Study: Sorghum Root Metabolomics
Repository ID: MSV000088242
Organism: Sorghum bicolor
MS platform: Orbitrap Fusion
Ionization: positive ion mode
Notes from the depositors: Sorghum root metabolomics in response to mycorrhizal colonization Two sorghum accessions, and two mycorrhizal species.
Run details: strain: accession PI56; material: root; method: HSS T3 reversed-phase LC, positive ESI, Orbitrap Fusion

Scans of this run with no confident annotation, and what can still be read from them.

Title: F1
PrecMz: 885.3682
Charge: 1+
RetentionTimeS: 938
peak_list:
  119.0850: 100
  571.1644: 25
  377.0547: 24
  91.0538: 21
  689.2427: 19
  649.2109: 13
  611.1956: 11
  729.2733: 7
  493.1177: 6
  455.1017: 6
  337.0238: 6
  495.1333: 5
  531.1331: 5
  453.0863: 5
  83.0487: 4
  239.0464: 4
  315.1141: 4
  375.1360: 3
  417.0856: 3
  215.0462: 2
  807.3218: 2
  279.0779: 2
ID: Tentatively CC(C)(c1ccccc1)c1ccc(OP2(=O)OCC3(CO2)COP(=O)(Oc2ccc(C(C)(C)c4ccccc4)cc2C(C)(C)c2ccccc2)OC3)c(C(C)(C)c2ccccc2)c1 (C53H58O8P2, [M+H]+). Estimated probability 0.58.
Possible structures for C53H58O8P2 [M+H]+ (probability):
0.58 CC(C)(c1ccccc1)c1ccc(OP2(=O)OCC3(CO2)COP(=O)(Oc2ccc(C(C)(C)c4ccccc4)cc2C(C)(C)c2ccccc2)OC3)c(C(C)(C)c2ccccc2)c1
0.42 something else
Fragment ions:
83.0487 = C5H7O+
91.0538 = C7H7+
119.0850 = C9H11+
377.0547 = C14H19O8P2+
493.1177 = C30H22O5P+
495.1333 = C30H24O5P+
729.2733 = C41H47O8P2+

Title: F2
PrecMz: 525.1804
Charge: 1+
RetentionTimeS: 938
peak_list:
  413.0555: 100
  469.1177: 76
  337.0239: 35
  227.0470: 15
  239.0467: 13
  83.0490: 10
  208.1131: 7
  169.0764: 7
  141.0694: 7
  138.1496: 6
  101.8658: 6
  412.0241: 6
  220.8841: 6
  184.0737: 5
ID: Ion formula probably C25H35O8P2+.

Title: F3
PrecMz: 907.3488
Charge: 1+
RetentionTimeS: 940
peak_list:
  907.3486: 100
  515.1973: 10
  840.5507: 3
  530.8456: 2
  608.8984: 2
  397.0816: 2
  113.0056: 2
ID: Tentatively CC(C)(c1ccccc1)c1ccc(OP2(=O)OCC3(CO2)COP(=O)(Oc2ccc(C(C)(C)c4ccccc4)cc2C(C)(C)c2ccccc2)OC3)c(C(C)(C)c2ccccc2)c1 (C53H58O8P2, [M+Na]+). Another ion of the same compound would help confirm this. Estimated probability 0.51.

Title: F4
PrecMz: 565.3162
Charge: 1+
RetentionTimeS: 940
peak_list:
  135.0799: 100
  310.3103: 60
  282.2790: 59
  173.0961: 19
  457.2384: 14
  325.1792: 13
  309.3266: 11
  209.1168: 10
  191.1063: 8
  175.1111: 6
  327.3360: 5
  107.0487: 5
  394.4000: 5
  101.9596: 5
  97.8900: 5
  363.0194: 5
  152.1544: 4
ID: Ion formula probably C34H45O7+. A better scan would help confirm this. Some main peaks are unassigned, so the spectrum may be mixed.

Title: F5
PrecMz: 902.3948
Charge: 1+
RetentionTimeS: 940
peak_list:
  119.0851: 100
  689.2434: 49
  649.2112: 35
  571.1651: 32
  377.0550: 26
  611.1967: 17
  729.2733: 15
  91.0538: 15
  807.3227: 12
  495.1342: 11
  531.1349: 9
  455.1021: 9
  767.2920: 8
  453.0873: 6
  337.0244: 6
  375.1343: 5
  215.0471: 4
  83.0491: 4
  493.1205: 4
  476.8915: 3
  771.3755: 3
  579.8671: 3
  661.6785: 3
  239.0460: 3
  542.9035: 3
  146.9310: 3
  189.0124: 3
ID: Ion formula probably C53H62NO8P2+. Another ion of the same compound would help confirm this. Estimated probability 0.73.
Fragment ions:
91.0538 = C7H7+
119.0851 = C9H11+
215.0471 = C9H12O4P+
337.0244 = C18H10O5P+
375.1343 = C20H24O5P+
453.0873 = C27H18O5P+
455.1021 = C27H20O5P+
495.1342 = C30H24O5P+
531.1349 = C33H24O5P+
571.1651 = C36H28O5P+
611.1967 = C39H32O5P+
689.2434 = C41H41NO5P2+•
729.2733 = C41H47O8P2+
807.3227 = C50H51NO5P2+•

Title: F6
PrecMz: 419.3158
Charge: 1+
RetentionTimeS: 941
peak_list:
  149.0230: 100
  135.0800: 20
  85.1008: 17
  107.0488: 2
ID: Tentatively 1-O-heptyl 2-O-undecyl benzene-1,2-dicarboxylate, CCCCCCCCCCCOC(=O)c1ccccc1C(=O)OCCCCCCC or a related isomer (C26H42O4, [M+H]+). Estimated probability 0.51.
Possible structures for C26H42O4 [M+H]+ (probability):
0.14 Octyl decyl phthalate, CCCCCCCCCCOC(=O)c1ccccc1C(=O)OCCCCCCCC
0.07 Diisononyl phthalate, CC(C)CCCCCCOC(=O)c1ccccc1C(=O)OCCCCCCC(C)C
0.05 Dinonyl phthalate, CCCCCCCCCOC(=O)c1ccccc1C(=O)OCCCCCCCCC
0.04 2-octadecoxycarbonylbenzoic acid, CCCCCCCCCCCCCCCCCCOC(=O)c1ccccc1C(=O)O
0.03 1-O-heptyl 2-O-undecyl benzene-1,2-dicarboxylate, CCCCCCCCCCCOC(=O)c1ccccc1C(=O)OCCCCCCC
0.67 something else
Fragment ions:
85.1008 = C6H13+
135.0800 = C9H11O+
149.0230 = C8H5O3+

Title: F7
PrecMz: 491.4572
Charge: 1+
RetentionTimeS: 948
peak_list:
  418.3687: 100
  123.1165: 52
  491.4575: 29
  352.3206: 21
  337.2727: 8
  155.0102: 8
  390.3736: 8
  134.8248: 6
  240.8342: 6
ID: Ion C31H59N2O2+, likely [M+H]+ of C31H58N2O2; structure open.

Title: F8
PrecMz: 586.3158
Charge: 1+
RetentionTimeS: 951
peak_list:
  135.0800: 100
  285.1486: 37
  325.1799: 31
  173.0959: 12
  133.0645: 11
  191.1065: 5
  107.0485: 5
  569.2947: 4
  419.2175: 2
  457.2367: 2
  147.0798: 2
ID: Tentatively CC(C)(c1ccc(O)cc1)c1ccc(OCC(O)COc2ccc(C(C)(C)c3ccc(OCC4CO4)cc3)cc2)cc1 or a related isomer (C36H40O6, [M+NH4]+). Estimated probability 0.50.
Possible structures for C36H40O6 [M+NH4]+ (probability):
0.39 CC(C)(c1ccc(O)cc1)c1ccc(OCC(O)COc2ccc(C(C)(C)c3ccc(OCC4CO4)cc3)cc2)cc1
0.32 CC1(C)c2ccc(cc2)OCC(O)COc2ccc(cc2)C(C)(C)c2ccc(cc2)OCC(O)COc2ccc1cc2
0.29 something else
Fragment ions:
107.0485 = C7H7O+
133.0645 = C9H9O+
135.0800 = C9H11O+
173.0959 = C12H13O+
191.1065 = C12H15O2+
285.1486 = C18H21O3+
